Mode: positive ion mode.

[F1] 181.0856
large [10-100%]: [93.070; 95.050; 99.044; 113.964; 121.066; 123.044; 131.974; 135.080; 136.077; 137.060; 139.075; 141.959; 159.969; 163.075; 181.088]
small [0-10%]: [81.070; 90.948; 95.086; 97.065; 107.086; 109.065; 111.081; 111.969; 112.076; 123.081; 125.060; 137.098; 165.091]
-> Tentative composition C10H13O3+. Some main peaks are unassigned, so the spectrum may be mixed. RT = 45 s

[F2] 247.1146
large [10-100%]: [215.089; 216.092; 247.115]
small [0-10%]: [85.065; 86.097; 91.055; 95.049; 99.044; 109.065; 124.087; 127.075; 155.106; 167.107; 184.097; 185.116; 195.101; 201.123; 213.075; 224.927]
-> Tentative composition C9H20NaO6+. A better scan would help confirm this. RT = 48 s.
Peak formulas, by exact mass: 247.115 = C9H20NaO6+ precursor; 215.089 = C8H16NaO5+ (loss of CH4O); 155.106 = C9H15O2+ (loss of H5NaO4)

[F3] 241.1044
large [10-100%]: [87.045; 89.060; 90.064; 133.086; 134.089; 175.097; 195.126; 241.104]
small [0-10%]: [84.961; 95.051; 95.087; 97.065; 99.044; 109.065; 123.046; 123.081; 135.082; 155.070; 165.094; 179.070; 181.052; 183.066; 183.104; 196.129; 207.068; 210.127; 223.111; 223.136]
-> Tentative composition C10H18NaO5+. Another ion of the same compound would help confirm this. RT = 46 s.
Peak formulas, by exact mass: 241.104 = C10H18NaO5+ precursor; 175.097 = C8H15O4+ (loss of C2H3NaO); 155.070 = C8H11O3+ (loss of C2H7NaO2); 133.086 = C6H13O3+; 123.081 = C8H11O+; 109.065 = C7H9O+; 99.044 = C5H7O2+; 97.065 = C6H9O+; 89.060 = C4H9O2+; 87.045 = C4H7O2+

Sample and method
Listed for the study as a whole: Homo sapiens, environmental samples
MS platform: Orbitrap (Q-Exactive)
Preparation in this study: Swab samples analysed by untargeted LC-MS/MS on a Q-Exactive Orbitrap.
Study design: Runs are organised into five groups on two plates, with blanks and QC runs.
Sample metadata: material: swab
